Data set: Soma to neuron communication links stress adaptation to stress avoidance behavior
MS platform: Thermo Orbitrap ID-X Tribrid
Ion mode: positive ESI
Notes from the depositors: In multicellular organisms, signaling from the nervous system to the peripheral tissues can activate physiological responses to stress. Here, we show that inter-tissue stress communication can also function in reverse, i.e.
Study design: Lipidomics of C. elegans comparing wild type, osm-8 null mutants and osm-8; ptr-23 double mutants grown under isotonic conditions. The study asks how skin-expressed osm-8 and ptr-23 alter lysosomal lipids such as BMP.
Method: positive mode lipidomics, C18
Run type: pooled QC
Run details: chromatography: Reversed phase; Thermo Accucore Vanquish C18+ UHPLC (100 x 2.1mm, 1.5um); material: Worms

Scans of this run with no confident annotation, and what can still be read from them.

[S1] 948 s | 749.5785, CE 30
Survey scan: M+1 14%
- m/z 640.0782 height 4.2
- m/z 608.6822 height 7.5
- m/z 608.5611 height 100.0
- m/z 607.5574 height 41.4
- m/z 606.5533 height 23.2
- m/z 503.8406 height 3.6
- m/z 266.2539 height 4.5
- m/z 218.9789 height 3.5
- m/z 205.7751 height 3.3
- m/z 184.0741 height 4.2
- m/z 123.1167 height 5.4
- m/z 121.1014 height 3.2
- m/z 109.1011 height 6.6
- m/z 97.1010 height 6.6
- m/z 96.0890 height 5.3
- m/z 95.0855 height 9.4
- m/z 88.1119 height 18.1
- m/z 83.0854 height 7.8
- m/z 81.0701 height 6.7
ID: Small ions: 123.1167 C9H15+, 109.1011 C8H13+, 97.1010 C7H13+, 95.0855 C7H11+, 88.1119 C5H14N+, 83.0854 C6H11+, 81.0701 C6H9+.

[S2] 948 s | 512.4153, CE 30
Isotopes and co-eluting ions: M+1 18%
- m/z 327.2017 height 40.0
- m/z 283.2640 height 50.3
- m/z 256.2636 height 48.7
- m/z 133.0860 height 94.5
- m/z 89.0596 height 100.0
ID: Tentative composition C26H58NO8+. Likely class: Organooxygen compounds. Confidence 0.89.
Peak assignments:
  m/z 327.2017 C14H31O8+
  m/z 256.2636 C16H34NO+
  m/z 133.0860 C6H13O3+
  m/z 89.0596 C4H9O2+

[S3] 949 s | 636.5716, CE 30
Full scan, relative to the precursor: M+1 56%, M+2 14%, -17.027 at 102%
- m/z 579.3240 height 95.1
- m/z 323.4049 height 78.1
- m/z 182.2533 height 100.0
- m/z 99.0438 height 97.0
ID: Tentative composition C43H74NO2+. A better scan would help confirm this. Much of the strong signal is not assigned to this ion.

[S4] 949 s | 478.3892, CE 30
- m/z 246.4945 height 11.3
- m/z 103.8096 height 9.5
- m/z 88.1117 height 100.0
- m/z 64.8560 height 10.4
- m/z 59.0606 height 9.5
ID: Tentative composition C29H52NO4+. Confidence 0.76. The spectrum may be mixed.
Peak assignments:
  m/z 88.1117 C5H14N+

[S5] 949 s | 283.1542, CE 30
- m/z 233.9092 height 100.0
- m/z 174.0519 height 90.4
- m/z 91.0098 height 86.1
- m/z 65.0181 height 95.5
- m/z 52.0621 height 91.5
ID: Tentative composition C15H23O5+. A better scan would help confirm this. Much of the strong signal is not assigned to this ion. The spectrum may be mixed.

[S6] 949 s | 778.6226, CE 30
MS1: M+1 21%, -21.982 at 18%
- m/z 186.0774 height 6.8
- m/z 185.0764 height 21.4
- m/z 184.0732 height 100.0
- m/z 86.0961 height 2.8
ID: Probably PC 35:0, C43H86NO8P, as [M+H]+. What was isolated is the M+2 isotope of that ion. Confidence 0.87.

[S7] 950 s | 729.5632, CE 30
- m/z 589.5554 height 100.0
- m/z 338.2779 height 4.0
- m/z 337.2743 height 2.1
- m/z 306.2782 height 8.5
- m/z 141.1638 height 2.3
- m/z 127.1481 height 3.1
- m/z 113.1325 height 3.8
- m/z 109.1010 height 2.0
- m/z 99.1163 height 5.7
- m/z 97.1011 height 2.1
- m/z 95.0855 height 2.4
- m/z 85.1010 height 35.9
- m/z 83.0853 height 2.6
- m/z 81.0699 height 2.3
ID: Small ions: 99.1163 C7H15+, 85.1010 C6H13+. Tentative formulas, best first: C40H77N2O9+ 0.11.

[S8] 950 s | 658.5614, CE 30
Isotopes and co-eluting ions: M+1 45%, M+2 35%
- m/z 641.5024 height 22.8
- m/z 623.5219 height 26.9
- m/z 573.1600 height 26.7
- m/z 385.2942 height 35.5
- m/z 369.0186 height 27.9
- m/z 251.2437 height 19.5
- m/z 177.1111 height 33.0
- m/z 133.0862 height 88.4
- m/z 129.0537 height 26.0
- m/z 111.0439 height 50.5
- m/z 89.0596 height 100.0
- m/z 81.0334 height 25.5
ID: Ion C38H76NO7+, likely [M+NH4]+ of C38H72O7; structure open. Confidence 0.84.
Peak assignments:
  m/z 623.5219 C38H71O6+ (loss of H2O + NH3)
  m/z 385.2942 C22H41O5+
  m/z 129.0537 C6H9O3+
  m/z 111.0439 C6H7O2+
  m/z 81.0334 C5H5O+
Structure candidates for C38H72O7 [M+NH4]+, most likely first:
  0.07 CCCCCCCCCCCCCCCC(=O)OCC(OC(=O)CCCCCCCCCCCCCCC)C1OCC(O)C1O (in silico)
  0.06 CC(C)CCCCCCCCCCCCC(=O)OCC(OC(=O)CCCCCCCCCCCCC(C)C)C1OCC(O)C1O (in silico)
  0.04 CCCCCCCCCCCCCCCC(=O)OC(CO)C1OCC(O)C1OC(=O)CCCCCCCCCCCCCCC
  0.83 not listed

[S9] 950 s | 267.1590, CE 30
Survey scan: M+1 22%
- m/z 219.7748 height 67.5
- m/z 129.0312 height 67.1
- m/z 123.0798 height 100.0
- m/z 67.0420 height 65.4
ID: Tentative composition C15H23O4+. Much of the strong signal is not assigned to this ion.

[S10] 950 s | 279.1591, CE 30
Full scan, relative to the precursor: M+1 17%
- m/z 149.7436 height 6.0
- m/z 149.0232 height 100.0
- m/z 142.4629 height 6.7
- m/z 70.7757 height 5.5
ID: Ion C16H23O4+, likely [M+H]+ of C16H22O4; structure open. Likely class: Benzene and substituted derivatives. A better scan would help confirm this. Confidence 0.78.
Peak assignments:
  m/z 149.0232 C8H5O3+
Structure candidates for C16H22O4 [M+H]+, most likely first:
  0.30 Dibutyl phthalate, CCCCOC(=O)c1ccccc1C(=O)OCCCC
  0.17 Diisobutyl phthalate, CC(C)COC(=O)c1ccccc1C(=O)OCC(C)C
  0.03 Octyl hydrogen phthalate, CCCCCCCCOC(=O)c1ccccc1C(=O)O
  0.50 not listed

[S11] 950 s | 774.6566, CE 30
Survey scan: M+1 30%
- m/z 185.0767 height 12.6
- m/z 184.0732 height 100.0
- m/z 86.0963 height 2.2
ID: Probably SM 39:1;O2, C44H89N2O6P, as [M+H]+. What was isolated is the M+1 isotope of that ion. Confidence 0.89.

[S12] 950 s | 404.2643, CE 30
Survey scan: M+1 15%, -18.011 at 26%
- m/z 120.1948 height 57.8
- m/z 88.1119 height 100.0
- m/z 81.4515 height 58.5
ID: Tentative composition C20H38NO7+. A better scan would help confirm this. Much of the strong signal is not assigned to this ion.

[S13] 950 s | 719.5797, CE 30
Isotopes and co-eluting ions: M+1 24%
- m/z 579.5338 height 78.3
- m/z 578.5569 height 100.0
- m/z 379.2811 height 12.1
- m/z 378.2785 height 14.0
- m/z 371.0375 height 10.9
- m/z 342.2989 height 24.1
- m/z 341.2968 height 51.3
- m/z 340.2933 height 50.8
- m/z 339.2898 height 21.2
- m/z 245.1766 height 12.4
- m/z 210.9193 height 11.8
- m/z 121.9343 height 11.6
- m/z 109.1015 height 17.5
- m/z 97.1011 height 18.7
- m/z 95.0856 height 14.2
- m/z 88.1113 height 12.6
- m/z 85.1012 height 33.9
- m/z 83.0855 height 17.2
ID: Tentative composition C40H81NO7P+. What was isolated is the M+1 isotope of that ion. Confidence 0.58.

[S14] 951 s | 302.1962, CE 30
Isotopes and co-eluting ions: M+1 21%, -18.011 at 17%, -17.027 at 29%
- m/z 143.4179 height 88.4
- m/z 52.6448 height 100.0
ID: Ion formula C15H28NO5+; adduct and structure open. A better scan would help confirm this. Much of the strong signal is not assigned to this ion.

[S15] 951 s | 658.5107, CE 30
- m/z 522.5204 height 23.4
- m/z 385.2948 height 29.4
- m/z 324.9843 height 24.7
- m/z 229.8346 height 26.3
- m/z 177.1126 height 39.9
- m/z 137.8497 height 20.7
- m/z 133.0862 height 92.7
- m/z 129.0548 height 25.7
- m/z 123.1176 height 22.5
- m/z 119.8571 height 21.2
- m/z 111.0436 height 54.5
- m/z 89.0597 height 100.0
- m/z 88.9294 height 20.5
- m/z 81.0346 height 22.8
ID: Ion C33H72NO11+, likely [M+NH4]+ of C33H68O11; structure open. Likely class: Organooxygen compounds. A better scan would help confirm this. Confidence 0.78. The spectrum may be mixed.
Peak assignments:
  m/z 177.1126 C8H17O4+
  m/z 133.0862 C6H13O3+
  m/z 129.0548 C6H9O3+
  m/z 111.0436 C6H7O2+
  m/z 89.0597 C4H9O2+
Structure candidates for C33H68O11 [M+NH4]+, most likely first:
  0.18 C13-Alcohol-10-ethoxylate, CCCCCCCCCCCCCOCCOCCOCCOCCOCCOCCOCCOCCOCCOCCO
  0.82 not listed

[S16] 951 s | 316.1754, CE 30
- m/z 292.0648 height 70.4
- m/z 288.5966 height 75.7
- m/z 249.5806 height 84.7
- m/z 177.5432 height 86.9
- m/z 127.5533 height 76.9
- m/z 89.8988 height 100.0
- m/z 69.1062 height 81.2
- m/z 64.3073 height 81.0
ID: Tentative composition C15H26NO6+. This ion alone may not settle the call. Much of the strong signal is not assigned to this ion. The spectrum may be mixed.

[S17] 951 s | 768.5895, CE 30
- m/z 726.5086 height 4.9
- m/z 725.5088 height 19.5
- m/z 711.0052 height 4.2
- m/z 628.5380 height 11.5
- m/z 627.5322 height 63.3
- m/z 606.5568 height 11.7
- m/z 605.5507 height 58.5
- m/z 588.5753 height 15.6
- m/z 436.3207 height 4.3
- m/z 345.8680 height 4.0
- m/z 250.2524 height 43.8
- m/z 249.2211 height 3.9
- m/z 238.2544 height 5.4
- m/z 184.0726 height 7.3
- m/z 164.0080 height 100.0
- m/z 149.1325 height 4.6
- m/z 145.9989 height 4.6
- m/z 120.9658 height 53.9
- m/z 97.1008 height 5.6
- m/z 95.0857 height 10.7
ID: Ion formula C44H83NO7P+; adduct and structure open. A better scan would help confirm this. The spectrum may be mixed.

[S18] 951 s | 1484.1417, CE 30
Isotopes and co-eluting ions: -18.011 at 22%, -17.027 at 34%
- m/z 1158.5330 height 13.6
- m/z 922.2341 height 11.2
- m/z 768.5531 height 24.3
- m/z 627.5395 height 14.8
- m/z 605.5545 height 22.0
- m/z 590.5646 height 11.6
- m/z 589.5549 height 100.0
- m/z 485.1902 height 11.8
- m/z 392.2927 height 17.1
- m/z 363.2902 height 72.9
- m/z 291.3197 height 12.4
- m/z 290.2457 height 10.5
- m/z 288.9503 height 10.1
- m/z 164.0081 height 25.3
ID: Tentative composition C84H161N2O14P2+. This ion alone may not settle the call. Much of the strong signal is not assigned to this ion.

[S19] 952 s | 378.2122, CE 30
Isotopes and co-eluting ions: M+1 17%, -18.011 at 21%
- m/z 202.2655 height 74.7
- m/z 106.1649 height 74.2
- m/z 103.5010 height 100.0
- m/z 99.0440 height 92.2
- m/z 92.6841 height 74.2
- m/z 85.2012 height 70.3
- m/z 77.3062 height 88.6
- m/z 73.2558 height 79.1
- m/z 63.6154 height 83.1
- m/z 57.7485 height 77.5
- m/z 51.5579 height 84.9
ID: Ion formula C17H32NO8+; adduct and structure open. A better scan would help confirm this. Much of the strong signal is not assigned to this ion.
